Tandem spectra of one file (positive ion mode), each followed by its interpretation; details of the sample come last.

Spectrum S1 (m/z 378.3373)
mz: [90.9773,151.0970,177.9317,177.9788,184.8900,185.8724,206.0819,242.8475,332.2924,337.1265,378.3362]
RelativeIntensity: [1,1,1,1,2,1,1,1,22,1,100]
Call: Ion formula probably C24H44NO2+. Another ion of the same compound would help confirm this. RT = 10.2 min

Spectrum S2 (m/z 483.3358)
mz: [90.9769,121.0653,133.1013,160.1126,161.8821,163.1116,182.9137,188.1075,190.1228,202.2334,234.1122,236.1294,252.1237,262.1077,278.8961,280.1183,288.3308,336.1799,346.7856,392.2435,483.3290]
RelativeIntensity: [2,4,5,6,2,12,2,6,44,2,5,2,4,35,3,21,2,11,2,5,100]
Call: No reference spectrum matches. No confident formula. RT = 10.3 min

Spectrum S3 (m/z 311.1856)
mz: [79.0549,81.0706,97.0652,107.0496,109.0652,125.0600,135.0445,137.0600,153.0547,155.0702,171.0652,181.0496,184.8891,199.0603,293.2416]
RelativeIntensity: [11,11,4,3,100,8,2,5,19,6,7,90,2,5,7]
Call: Likely formula C17H26O5 ([M+H]+, ion C17H27O5+). Confidence 0.90. RT = 10.2 min.
Peak formulas, by exact mass: 79.0549 = C6H7+; 81.0706 = C6H9+; 109.0652 = C7H9O+; 125.0600 = C7H9O2+; 137.0600 = C8H9O2+; 153.0547 = C8H9O3+; 155.0702 = C8H11O3+; 171.0652 = C8H11O4+; 181.0496 = C9H9O4+; 199.0603 = C9H11O5+
Structure candidates for C17H26O5 [M+H]+, most likely first: CC(C)COC(=O)C1=C(C(=O)OCC(C)C)C2(C)CCC1O2, p=0.11; dibutyl 3-oxatricyclo[3.2.1.02,4]octane-6,7-dicarboxylate, CCCCOC(=O)C1C2CC(C3OC23)C1C(=O)OCCCC, p=0.05; none of these, p=0.84

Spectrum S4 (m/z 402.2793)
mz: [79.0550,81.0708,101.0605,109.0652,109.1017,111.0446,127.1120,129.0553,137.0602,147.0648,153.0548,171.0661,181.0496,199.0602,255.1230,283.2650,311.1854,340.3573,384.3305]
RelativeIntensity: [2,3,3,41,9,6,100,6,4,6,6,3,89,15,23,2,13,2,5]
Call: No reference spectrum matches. No confident formula. RT = 10.3 min

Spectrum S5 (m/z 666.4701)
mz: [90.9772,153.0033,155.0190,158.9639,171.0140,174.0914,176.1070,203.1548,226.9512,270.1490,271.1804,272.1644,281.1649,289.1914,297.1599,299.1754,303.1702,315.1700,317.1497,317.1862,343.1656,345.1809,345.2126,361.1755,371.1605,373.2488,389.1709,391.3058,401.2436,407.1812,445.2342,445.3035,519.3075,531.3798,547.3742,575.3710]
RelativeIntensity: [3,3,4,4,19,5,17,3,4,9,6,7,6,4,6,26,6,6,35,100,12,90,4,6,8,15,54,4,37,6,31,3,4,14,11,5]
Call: Ion formula probably C36H64N3O8+. Confidence 0.63. RT = 10.4 min.
Peak formulas, by exact mass: 171.0140 = C3H7O8+; 174.0914 = C11H12NO+; 176.1070 = C11H14NO+; 270.1490 = C17H20NO2+; 271.1804 = C17H23N2O+; 272.1644 = C17H22NO2+; 281.1649 = C18H21N2O+; 297.1599 = C18H21N2O2+; 299.1754 = C18H23N2O2+; 317.1497 = C17H21N2O4+; 317.1862 = C18H25N2O3+; 343.1656 = C19H23N2O4+; 373.2488 = C22H33N2O3+; 391.3058 = C21H43O6+; 531.3798 = C31H51N2O5+

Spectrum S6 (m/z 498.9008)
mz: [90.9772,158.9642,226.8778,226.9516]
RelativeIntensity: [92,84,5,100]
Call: Probably not a sample metabolite as such: salt cluster ion, C7H3O10F6Na6+. Confidence 0.96. RT = 10.4 min

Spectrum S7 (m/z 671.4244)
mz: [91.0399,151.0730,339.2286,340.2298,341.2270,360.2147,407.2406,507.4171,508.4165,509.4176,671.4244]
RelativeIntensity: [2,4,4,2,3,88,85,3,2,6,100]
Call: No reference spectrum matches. Ranked ion formulas (unconfirmed): C36H60N2NaO8+ (score 0.36, explains 88%). RT = 10.4 min

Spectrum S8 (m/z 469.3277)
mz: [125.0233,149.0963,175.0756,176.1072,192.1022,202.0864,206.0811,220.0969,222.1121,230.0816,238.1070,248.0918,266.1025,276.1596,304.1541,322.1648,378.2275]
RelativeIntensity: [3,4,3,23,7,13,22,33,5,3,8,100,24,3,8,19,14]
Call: Likely formula C25H41NO6 ([M+NH4]+, ion C25H45N2O6+). Confidence 0.82. RT = 10.2 min.
Peak formulas, by exact mass: 149.0963 = C10H13O+; 176.1072 = C11H14NO+; 192.1022 = C11H14NO2+; 202.0864 = C12H12NO2+; 206.0811 = C11H12NO3+; 220.0969 = C12H14NO3+; 248.0918 = C13H14NO4+

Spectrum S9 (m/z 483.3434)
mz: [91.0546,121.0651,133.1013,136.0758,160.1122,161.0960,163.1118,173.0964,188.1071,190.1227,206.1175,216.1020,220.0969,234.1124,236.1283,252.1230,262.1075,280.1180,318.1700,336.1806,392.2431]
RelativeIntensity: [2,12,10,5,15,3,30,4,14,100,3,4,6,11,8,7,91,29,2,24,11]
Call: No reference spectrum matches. Ranked ion formulas (unconfirmed): C26H47N2O6+ (score 0.52, explains 69%). Assuming C26H47N2O6+: fragments: 262.1075 C14H16NO4+, 252.1230 C13H18NO4+, 236.1283 C13H18NO3+, 234.1124 C13H16NO3+, 220.0969 C12H14NO3+, 190.1227 C12H16NO+, 188.1071 C12H14NO+, 173.0964 C12H13O+, 163.1118 C11H15O+, 160.1122 C11H14N+, 136.0758 C8H10NO+, 133.1013 C10H13+, 121.0651 C8H9O+. RT = 10.2 min

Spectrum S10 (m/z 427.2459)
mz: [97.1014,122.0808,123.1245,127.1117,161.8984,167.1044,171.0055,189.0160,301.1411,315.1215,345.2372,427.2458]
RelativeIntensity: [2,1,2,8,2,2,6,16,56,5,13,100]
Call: Likely formula C24H36O5 ([M+Na]+, ion C24H36NaO5+). Likely class: Benzene and substituted derivatives. Confidence 0.86. RT = 10.3 min.
Peak formulas, by exact mass: 127.1117 = C8H15O+; 189.0160 = C8H6NaO4+; 301.1411 = C16H22NaO4+; 315.1215 = C16H20NaO5+; 427.2458 = C24H36NaO5+ (precursor)
Structure candidates for C24H36O5 [M+Na]+, most likely first: 2-O-octanoyl 1-O-octyl benzene-1,2-dicarboxylate, CCCCCCCCOC(=O)c1ccccc1C(=O)OC(=O)CCCCCCC, p=0.11; CCCCC(CC)COC(=O)c1ccccc1C(=O)OCC(CC)CCC(C)=O (in silico), p=0.06; none of these, p=0.83

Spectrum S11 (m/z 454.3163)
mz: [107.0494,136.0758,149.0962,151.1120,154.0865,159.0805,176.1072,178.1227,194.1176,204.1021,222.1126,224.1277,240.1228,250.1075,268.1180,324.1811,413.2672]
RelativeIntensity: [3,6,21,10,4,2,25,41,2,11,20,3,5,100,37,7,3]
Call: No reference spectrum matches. No confident formula. RT = 10.1 min

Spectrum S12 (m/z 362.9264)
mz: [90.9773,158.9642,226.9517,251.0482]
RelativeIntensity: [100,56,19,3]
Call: Probably not a sample metabolite as such: salt cluster ion, C5H5O10Na6+. Confidence 0.94. RT = 10.1 min

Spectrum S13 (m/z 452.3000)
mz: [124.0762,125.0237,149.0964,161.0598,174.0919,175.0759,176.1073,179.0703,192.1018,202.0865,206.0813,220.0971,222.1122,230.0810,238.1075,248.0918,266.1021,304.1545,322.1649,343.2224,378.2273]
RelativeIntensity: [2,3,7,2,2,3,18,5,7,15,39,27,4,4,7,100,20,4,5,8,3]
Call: Ion formula probably C25H42NO6+. Another ion of the same compound would help confirm this. Confidence 0.72. RT = 10.2 min.
Peak formulas, by exact mass: 149.0964 = C10H13O+; 176.1073 = C11H14NO+; 179.0703 = C10H11O3+; 192.1018 = C11H14NO2+; 202.0865 = C12H12NO2+; 206.0813 = C11H12NO3+; 220.0971 = C12H14NO3+; 238.1075 = C12H16NO4+; 248.0918 = C13H14NO4+; 322.1649 = C17H24NO5+

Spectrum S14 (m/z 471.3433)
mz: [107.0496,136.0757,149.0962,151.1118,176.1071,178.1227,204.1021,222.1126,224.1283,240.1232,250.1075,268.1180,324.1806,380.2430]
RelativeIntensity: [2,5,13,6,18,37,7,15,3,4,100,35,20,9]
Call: Ion formula probably C25H47N2O6+. Another ion of the same compound would help confirm this. Confidence 0.66. RT = 10.1 min.
Peak formulas, by exact mass: 136.0757 = C8H10NO+; 149.0962 = C10H13O+; 151.1118 = C10H15O+; 176.1071 = C11H14NO+; 178.1227 = C11H16NO+; 204.1021 = C12H14NO2+; 222.1126 = C12H16NO3+; 250.1075 = C13H16NO4+

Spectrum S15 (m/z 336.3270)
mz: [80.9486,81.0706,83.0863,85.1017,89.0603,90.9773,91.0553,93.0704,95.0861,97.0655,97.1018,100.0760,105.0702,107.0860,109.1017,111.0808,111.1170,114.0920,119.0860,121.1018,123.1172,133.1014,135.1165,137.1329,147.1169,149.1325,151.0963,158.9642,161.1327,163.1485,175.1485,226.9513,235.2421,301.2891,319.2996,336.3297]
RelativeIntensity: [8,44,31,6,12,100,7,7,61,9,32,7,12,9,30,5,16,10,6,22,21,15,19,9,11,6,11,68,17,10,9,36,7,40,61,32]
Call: Ion formula C22H42NO+; adduct and structure open. Confidence 0.97. RT = 10.3 min.
Peak formulas, by exact mass: 81.0706 = C6H9+; 83.0863 = C6H11+; 85.1017 = C6H13+; 91.0553 = C7H7+; 93.0704 = C7H9+; 95.0861 = C7H11+; 97.0655 = C6H9O+; 97.1018 = C7H13+; 100.0760 = C5H10NO+; 105.0702 = C8H9+; 107.0860 = C8H11+; 109.1017 = C8H13+; 111.0808 = C7H11O+; 111.1170 = C8H15+; 114.0920 = C6H12NO+; 119.0860 = C9H11+; 121.1018 = C9H13+; 123.1172 = C9H15+; 133.1014 = C10H13+; 135.1165 = C10H15+; 137.1329 = C10H17+; 147.1169 = C11H15+; 149.1325 = C11H17+; 161.1327 = C12H17+; 163.1485 = C12H19+; 175.1485 = C13H19+; 235.2421 = C17H31+; 301.2891 = C22H37+ (loss of H2O + NH3); 319.2996 = C22H39O+ (loss of NH3); 336.3297 = C22H42NO+ (precursor)

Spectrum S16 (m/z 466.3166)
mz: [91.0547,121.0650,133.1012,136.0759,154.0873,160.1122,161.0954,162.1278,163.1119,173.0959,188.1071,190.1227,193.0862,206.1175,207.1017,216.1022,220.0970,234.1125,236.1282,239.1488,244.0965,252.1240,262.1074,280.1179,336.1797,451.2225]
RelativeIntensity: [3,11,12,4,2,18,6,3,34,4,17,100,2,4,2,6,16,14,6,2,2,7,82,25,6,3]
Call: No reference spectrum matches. No confident formula. RT = 10.3 min

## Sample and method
Organism or sample type: Mus musculus
MS platform: Q Exactive
Study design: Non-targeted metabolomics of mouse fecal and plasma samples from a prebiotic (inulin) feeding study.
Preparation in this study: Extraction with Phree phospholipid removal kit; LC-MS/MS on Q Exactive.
Treatment: inulin prebiotic
Material: plasma
Extract: Phree phospholipid removal kit
Study: Plasma and Fecal Samples
Tags: metabolomics, plasma
Repository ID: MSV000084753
